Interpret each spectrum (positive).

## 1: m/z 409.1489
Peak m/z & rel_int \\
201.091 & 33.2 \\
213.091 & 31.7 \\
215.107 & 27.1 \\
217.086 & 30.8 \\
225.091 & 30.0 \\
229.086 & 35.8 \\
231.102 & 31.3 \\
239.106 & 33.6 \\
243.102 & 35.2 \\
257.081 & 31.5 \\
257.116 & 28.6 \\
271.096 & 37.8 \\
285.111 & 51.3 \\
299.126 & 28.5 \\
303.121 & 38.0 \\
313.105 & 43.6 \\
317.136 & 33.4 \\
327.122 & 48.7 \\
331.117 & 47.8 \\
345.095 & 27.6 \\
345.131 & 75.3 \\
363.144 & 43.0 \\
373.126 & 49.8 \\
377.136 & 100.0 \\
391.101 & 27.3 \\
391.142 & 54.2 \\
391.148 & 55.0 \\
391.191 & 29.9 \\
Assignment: Ion formula probably C20H25O9+. RT 3.7 min.

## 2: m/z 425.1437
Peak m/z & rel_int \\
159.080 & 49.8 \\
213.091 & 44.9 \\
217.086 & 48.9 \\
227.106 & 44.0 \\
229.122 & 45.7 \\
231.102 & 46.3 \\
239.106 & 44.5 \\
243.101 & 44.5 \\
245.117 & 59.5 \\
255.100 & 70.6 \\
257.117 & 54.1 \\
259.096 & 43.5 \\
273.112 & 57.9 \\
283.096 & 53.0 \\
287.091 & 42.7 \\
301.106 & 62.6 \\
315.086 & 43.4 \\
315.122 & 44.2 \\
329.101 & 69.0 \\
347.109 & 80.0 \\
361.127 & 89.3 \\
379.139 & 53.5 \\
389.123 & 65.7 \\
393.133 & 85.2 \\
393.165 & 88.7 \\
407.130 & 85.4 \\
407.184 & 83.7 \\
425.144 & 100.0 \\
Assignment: Ion formula probably C20H25O10+. RT 3.7 min.

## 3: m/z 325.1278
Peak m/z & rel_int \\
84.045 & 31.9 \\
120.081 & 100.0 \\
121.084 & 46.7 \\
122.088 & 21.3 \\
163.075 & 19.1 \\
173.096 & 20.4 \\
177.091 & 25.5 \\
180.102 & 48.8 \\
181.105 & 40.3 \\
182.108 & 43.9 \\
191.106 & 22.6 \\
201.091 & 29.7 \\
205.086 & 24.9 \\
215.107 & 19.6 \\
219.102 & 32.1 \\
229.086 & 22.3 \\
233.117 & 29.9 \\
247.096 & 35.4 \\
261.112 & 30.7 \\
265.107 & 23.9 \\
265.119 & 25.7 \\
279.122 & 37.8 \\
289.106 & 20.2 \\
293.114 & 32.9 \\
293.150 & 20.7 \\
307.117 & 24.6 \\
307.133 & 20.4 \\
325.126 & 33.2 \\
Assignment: Precursor loses H2O to 307.117, C2H4O2 to 265.107, CH2O2 + H2O to 261.112, C6H10O5 to 163.075. By mass alone: 120.081 C8H10N+, 84.045 C4H6NO+. Formula: undetermined. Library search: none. RT 3.7 min.

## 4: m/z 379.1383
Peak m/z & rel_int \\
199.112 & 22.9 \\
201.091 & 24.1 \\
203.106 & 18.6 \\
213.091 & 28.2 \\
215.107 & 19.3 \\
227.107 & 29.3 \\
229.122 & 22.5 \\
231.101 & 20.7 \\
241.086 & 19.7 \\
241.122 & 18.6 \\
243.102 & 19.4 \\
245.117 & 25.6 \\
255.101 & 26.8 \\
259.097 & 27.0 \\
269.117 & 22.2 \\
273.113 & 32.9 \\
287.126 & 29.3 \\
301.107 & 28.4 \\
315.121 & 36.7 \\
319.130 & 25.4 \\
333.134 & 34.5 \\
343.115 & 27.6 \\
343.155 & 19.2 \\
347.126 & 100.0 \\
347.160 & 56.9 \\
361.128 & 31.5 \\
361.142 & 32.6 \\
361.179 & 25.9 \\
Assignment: Ion formula C19H23O8+; adduct and structure open. Estimated probability 0.93. RT 3.7 min.
Peak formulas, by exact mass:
199.112: C14H15O+
201.091: C13H13O2+
203.106: C13H15O2+
213.091: C14H13O2+
215.107: C14H15O2+
227.107: C15H15O2+
229.122: C15H17O2+
231.101: C14H15O3+
241.086: C15H13O3+
241.122: C16H17O2+
243.102: C15H15O3+
245.117: C15H17O3+
255.101: C16H15O3+
259.097: C15H15O4+
273.113: C16H17O4+
301.107: C17H17O5+ loss of C2H6O3
333.134: C18H21O6+ loss of CH2O2
361.128: C19H21O7+ loss of H2O

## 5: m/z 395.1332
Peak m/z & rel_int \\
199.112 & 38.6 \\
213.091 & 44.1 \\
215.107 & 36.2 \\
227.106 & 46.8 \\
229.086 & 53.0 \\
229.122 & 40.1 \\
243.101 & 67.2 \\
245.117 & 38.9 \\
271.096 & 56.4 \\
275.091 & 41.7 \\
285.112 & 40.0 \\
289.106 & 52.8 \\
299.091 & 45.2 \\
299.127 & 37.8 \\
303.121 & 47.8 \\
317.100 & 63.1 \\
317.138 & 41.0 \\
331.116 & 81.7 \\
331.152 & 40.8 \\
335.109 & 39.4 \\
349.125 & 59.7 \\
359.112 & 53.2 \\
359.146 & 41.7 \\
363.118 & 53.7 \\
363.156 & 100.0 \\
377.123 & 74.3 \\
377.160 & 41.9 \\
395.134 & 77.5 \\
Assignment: Ion C19H23O9+, likely [M+H]+ of C19H22O9; structure open. RT 3.8 min.

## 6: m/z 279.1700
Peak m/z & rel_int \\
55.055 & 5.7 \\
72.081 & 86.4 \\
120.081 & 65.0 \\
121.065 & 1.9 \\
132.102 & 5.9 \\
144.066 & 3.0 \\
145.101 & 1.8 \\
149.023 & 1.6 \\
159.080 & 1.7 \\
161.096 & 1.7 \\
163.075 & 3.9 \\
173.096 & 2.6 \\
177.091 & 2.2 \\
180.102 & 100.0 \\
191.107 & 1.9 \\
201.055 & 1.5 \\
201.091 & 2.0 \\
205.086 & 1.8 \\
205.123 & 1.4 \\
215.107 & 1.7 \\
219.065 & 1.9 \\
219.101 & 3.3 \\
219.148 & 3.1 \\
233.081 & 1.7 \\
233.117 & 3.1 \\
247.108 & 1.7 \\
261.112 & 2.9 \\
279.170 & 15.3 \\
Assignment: Tentatively COC(=O)C(Cc1ccccc1)NC(=O)C(N)C(C)C or a related isomer (C15H22N2O3, [M+H]+). Class: Carboxylic acids and derivatives. Estimated probability 0.58. RT 3.8 min.
Peak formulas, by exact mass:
55.055: C4H7+
72.081: C4H10N+
120.081: C8H10N+
132.102: C6H14NO2+
180.102: C10H14NO2+ loss of C5H9NO
279.170: C15H23N2O3+ precursor
Candidates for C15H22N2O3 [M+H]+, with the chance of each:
COC(=O)C(Cc1ccccc1)NC(=O)C(N)C(C)C: 0.58
methyl 2-(2-aminopentanoylamino)-3-phenylpropanoate, CCCC(N)C(=O)NC(Cc1ccccc1)C(=O)OC: 0.08
none of these: 0.34

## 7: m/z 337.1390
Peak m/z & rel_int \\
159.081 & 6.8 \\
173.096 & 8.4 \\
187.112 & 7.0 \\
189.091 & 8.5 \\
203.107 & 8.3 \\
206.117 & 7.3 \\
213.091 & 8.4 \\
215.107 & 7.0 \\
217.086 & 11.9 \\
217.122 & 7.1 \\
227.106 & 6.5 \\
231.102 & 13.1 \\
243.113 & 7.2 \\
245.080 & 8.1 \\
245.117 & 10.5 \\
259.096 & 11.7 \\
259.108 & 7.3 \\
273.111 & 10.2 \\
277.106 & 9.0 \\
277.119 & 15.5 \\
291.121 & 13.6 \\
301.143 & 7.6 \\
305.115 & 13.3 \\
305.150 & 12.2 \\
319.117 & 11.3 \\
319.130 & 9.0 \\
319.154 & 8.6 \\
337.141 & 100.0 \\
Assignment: Ion formula probably C16H21N2O6+. Estimated probability 0.59. RT 3.8 min.
Peak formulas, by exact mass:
159.081: C11H11O+
173.096: C12H13O+
187.112: C13H15O+
189.091: C12H13O2+
203.107: C13H15O2+
206.117: C12H16NO2+
213.091: C14H13O2+
215.107: C14H15O2+
217.086: C13H13O3+
217.122: C14H17O2+
227.106: C15H15O2+
231.102: C14H15O3+
243.113: C14H15N2O2+ loss of C2H6O4
245.117: C15H17O3+ loss of CH4N2O3
259.108: C14H15N2O3+ loss of C2H6O3
277.119: C14H17N2O4+ loss of C2H4O2
305.115: C15H17N2O5+ loss of CH4O
319.130: C16H19N2O5+ loss of H2O
337.141: C16H21N2O6+ precursor

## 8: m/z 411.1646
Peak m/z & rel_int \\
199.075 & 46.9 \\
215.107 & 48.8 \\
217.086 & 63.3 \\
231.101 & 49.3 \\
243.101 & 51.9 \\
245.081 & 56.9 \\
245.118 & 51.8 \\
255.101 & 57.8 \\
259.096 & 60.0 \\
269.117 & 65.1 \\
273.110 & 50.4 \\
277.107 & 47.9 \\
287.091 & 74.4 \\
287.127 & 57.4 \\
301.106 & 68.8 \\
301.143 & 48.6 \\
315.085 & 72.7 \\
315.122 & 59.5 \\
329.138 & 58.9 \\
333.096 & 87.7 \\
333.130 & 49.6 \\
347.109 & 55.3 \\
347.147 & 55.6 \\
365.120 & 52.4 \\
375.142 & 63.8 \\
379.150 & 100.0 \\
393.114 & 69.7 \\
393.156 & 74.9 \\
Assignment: Ion formula probably C20H27O9+. RT 3.8 min.

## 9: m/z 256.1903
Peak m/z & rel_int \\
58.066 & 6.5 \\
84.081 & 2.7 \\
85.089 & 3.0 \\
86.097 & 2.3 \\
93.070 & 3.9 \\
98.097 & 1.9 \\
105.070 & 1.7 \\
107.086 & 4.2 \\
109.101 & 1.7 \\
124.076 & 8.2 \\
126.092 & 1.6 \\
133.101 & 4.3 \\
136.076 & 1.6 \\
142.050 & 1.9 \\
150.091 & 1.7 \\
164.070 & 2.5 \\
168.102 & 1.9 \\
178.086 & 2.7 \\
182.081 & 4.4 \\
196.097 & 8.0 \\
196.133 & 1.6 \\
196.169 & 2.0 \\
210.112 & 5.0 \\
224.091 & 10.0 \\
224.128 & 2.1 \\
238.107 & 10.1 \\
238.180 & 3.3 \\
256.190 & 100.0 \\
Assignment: Ion formula probably C14H26NO3+. This spectrum alone may not be enough to confirm it. Estimated probability 0.62. RT 3.8 min.
Peak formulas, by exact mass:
58.066: C3H8N+
84.081: C5H10N+
86.097: C5H12N+
93.070: C7H9+
98.097: C6H12N+
105.070: C8H9+
107.086: C8H11+
109.101: C8H13+
124.076: C7H10NO+
126.092: C7H12NO+
133.101: C10H13+
136.076: C8H10NO+
142.050: C6H8NO3+
168.102: C9H14NO2+ loss of C5H12O
196.133: C11H18NO2+ loss of C3H8O
196.169: C12H22NO+ loss of C2H4O2
238.180: C14H24NO2+ loss of H2O
256.190: C14H26NO3+ precursor

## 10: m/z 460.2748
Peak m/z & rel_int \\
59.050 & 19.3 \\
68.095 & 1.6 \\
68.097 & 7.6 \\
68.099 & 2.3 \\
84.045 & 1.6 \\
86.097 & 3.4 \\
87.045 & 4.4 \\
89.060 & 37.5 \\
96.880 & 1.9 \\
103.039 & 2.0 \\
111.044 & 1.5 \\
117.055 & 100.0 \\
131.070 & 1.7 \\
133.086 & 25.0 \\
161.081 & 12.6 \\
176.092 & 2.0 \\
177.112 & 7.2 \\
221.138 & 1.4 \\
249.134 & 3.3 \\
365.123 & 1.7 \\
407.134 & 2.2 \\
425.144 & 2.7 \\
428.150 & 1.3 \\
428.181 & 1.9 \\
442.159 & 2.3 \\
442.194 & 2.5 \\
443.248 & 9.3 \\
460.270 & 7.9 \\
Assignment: Likely COC(=O)COCCOCCOCCOCCOCCOCCOCCOCCO (C19H38O11, [M+NH4]+). Class: Carboxylic acids and derivatives. Estimated probability 0.72. RT 3.8 min.
Peak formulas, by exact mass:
59.050: C3H7O+
87.045: C4H7O2+
89.060: C4H9O2+
117.055: C5H9O3+
133.086: C6H13O3+
161.081: C7H13O4+
177.112: C8H17O4+
Candidates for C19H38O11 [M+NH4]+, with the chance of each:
COC(=O)COCCOCCOCCOCCOCCOCCOCCOCCO: 0.72
O=C(O)CCOCCOCCOCCOCCOCCOCCOCCOCCO: 0.05
none of these: 0.23

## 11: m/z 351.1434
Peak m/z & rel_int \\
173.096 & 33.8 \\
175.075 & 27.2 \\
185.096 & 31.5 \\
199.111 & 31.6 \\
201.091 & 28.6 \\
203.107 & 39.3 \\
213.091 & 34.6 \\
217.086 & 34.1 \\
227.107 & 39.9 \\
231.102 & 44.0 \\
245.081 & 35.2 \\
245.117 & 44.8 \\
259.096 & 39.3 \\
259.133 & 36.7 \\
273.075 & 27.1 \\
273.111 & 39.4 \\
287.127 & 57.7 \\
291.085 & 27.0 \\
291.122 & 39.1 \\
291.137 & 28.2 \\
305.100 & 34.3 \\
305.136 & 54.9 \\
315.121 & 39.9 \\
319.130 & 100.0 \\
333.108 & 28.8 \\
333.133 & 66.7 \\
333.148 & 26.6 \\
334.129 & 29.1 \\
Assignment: Ion C18H23O7+, likely [M+H]+ of C18H22O7; structure open. Estimated probability 0.96. RT 3.8 min.
Peak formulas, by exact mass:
173.096: C12H13O+
175.075: C11H11O2+
185.096: C13H13O+
199.111: C14H15O+
201.091: C13H13O2+
203.107: C13H15O2+
213.091: C14H13O2+
217.086: C13H13O3+
227.107: C15H15O2+
231.102: C14H15O3+
245.081: C14H13O4+
245.117: C15H17O3+
259.133: C16H19O3+ loss of C2H4O4

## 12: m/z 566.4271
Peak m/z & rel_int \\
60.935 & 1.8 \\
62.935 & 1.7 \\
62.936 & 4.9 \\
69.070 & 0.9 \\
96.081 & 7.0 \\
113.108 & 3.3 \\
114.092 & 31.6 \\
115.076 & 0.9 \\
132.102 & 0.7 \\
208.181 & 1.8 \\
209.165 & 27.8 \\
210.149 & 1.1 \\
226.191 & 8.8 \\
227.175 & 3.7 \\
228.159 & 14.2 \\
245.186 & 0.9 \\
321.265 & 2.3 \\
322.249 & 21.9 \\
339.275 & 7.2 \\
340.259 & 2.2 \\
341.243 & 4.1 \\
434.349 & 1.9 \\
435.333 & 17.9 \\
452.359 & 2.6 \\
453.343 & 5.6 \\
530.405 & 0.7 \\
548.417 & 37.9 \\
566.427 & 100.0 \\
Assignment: Ion formula probably C30H56N5O5+. RT 3.9 min.

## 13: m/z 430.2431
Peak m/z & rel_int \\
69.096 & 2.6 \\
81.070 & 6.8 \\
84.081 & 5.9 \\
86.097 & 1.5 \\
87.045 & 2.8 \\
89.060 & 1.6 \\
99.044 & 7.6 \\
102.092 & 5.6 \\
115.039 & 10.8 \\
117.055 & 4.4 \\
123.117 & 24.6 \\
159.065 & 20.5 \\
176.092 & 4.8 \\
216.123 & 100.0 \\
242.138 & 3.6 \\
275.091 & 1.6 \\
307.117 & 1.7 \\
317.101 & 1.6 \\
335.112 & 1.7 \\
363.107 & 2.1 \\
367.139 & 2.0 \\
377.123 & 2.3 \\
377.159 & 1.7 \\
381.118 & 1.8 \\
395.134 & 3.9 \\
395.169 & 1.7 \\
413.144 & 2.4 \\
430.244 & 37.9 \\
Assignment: Likely COC(=O)CCC(=O)OCCN1C(C)(C)CC(OC(=O)CCC(=O)OC)CC1(C)C (C21H35NO8, [M+H]+). Class: Carboxylic acids and derivatives. Estimated probability 0.76. RT 3.9 min.
Peak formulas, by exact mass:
81.070: C6H9+
84.081: C5H10N+ tetrahydropyridinium (piperidine type)
99.044: C5H7O2+
102.092: C5H12NO+
115.039: C5H7O3+
117.055: C5H9O3+
123.117: C9H15+
159.065: C7H11O4+
176.092: C7H14NO4+
216.123: C10H18NO4+
430.244: C21H36NO8+ precursor
Candidates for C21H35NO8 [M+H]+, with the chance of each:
COC(=O)CCC(=O)OCCN1C(C)(C)CC(OC(=O)CCC(=O)OC)CC1(C)C: 0.76
none of these: 0.24

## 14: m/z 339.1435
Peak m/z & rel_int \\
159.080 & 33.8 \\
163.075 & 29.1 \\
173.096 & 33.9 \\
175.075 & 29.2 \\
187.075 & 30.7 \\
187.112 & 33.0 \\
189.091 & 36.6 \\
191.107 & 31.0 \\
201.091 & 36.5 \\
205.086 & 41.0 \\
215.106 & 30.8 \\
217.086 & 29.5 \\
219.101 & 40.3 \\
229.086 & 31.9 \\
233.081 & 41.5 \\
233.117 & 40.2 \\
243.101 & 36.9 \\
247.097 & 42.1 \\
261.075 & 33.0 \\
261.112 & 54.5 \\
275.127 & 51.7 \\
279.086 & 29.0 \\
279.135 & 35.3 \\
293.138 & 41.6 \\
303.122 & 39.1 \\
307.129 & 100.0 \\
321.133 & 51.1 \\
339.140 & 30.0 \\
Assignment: Ion C17H23O7+, likely [M+H]+ of C17H22O7; structure open. Estimated probability 0.92. RT 3.9 min.
Peak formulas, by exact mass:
159.080: C11H11O+
163.075: C10H11O2+
173.096: C12H13O+
175.075: C11H11O2+
187.075: C12H11O2+
187.112: C13H15O+
189.091: C12H13O2+
191.107: C12H15O2+
201.091: C13H13O2+
205.086: C12H13O3+
215.106: C14H15O2+
217.086: C13H13O3+
219.101: C13H15O3+
229.086: C14H13O3+
233.081: C13H13O4+
233.117: C14H17O3+
243.101: C15H15O3+ loss of C2H8O4
247.097: C14H15O4+ loss of C3H8O3
261.075: C14H13O5+ loss of C3H10O2

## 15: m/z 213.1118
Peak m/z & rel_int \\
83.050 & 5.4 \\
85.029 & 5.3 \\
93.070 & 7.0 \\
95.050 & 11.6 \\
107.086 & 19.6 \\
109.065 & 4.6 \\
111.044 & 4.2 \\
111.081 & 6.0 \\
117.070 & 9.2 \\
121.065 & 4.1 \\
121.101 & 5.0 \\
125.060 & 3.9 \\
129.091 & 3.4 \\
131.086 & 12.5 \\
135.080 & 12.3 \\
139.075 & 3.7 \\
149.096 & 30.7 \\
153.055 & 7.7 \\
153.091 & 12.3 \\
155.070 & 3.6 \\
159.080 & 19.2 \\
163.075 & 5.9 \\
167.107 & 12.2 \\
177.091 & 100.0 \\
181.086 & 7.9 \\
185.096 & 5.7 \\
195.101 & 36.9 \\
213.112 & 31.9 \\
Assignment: Ion C11H17O4+, likely [M+H]+ of C11H16O4; structure open. Estimated probability 0.75. RT 3.9 min.
Peak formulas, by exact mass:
83.050: C5H7O+
85.029: C4H5O2+
93.070: C7H9+
95.050: C6H7O+
107.086: C8H11+
109.065: C7H9O+
111.044: C6H7O2+
111.081: C7H11O+
117.070: C9H9+ loss of C2H8O4
121.065: C8H9O+ loss of C3H8O3
121.101: C9H13+ loss of C2H4O4
131.086: C10H11+ loss of CH6O4
135.080: C9H11O+ loss of C2H6O3
149.096: C10H13O+ loss of CH2O2 + H2O
153.055: C8H9O3+ loss of C3H8O
153.091: C9H13O2+ loss of C2H4O2
159.080: C11H11O+ loss of 3 H2O
163.075: C10H11O2+ loss of CH6O2
167.107: C10H15O2+ loss of CH2O2
177.091: C11H13O2+ loss of 2 H2O
181.086: C10H13O3+ loss of CH4O
195.101: C11H15O3+ loss of H2O
213.112: C11H17O4+ precursor

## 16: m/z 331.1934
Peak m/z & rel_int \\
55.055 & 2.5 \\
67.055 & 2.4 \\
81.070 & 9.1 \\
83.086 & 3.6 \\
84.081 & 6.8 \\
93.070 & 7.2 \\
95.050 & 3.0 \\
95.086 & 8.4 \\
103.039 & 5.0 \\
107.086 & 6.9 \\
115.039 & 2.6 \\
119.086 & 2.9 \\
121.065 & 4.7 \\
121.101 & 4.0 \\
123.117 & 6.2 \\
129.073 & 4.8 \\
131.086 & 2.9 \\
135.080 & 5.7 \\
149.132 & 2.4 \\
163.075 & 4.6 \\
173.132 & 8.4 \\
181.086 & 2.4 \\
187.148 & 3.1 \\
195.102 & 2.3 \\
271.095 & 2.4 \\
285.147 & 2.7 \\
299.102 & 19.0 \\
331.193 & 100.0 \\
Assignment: By mass alone: 173.132 C13H17+, 149.132 C11H17+, 131.086 C10H11+, 123.117 C9H15+, 121.101 C9H13+, 121.065 C8H9O+, 119.086 C9H11+, 115.039 C5H7O3+, 107.086 C8H11+, 103.039 C4H7O3+, 95.086 C7H11+, 95.050 C6H7O+, 93.070 C7H9+, 84.081 C5H10N+, 83.086 C6H11+, 81.070 C6H9+. Formula: undetermined. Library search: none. RT 3.9 min.

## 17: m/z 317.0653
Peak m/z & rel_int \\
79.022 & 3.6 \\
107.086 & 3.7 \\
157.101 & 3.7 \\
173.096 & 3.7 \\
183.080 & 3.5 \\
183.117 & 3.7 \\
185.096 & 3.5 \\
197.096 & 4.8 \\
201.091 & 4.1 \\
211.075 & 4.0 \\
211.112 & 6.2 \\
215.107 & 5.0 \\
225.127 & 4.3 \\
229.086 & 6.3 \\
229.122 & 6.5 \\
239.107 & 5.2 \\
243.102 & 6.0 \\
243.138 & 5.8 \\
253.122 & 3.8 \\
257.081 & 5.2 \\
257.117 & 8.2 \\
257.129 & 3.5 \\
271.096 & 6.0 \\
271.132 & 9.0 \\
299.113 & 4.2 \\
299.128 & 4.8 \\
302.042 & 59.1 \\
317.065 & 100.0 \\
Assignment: Ion formula C16H13O7+; adduct and structure open. RT 3.9 min.

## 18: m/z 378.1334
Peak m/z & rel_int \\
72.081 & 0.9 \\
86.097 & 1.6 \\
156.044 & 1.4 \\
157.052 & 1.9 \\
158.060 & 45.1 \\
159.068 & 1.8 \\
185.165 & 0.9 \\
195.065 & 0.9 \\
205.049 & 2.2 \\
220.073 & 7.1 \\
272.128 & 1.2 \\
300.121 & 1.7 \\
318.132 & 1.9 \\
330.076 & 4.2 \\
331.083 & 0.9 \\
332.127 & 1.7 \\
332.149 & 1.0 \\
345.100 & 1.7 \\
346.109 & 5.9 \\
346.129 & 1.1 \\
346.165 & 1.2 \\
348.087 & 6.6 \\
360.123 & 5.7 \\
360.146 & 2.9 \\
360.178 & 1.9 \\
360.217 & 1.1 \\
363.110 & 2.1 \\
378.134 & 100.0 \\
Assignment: Ion C22H20NO5+, likely [M+H]+ of C22H19NO5; structure open. Estimated probability 0.82. RT 4.1 min.
Peak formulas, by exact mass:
158.060: C10H8NO+
205.049: C11H9O4+
220.073: C12H12O4+•
346.109: C21H16NO4+ loss of CH4O
348.087: C20H14NO5+ loss of C2H6
360.123: C22H18NO4+ loss of H2O
378.134: C22H20NO5+ precursor

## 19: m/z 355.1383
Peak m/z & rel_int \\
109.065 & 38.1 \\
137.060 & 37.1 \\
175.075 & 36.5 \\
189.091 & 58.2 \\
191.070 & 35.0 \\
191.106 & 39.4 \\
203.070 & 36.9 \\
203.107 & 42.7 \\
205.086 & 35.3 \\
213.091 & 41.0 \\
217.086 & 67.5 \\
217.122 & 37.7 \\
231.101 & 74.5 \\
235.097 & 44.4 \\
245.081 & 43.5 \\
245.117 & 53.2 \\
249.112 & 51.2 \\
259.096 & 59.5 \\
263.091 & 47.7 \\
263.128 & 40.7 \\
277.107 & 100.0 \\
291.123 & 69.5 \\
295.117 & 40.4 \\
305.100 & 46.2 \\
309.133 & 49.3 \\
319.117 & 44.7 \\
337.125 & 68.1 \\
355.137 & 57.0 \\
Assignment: Ion C17H23O8+, likely [M+H]+ of C17H22O8; structure open. Estimated probability 0.94. RT 4.1 min.
Peak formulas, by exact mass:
109.065: C7H9O+
137.060: C8H9O2+
175.075: C11H11O2+
189.091: C12H13O2+
191.070: C11H11O3+
191.106: C12H15O2+
203.070: C12H11O3+
203.107: C13H15O2+
205.086: C12H13O3+
213.091: C14H13O2+
217.086: C13H13O3+
217.122: C14H17O2+
231.101: C14H15O3+
235.097: C13H15O4+
245.081: C14H13O4+
245.117: C15H17O3+
249.112: C14H17O4+
259.096: C15H15O4+ loss of C2H8O4
263.128: C15H19O4+ loss of C2H4O4
291.123: C16H19O5+ loss of CH2O2 + H2O
355.137: C17H23O8+ precursor

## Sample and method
Source given for the study: environmental samples
Acquired on: QExactive+
Study design: Interlaboratory ring trial of non-targeted LC-MS/MS of dissolved organic matter (DOM). Seawater DOM extract was mixed with different amounts of Synechococcus algal extract and spiked with standards, and this data set comes from one laboratory. The design supports comparing sample types with differing algal extract proportions.
Treatment: DOM plus medium algal extract (15 ug)
Material: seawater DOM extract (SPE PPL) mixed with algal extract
Title: DOM LCMS Interlab Ring Trial - Lab 9
Tags: Interlab DOM LCMS ring trial
Repository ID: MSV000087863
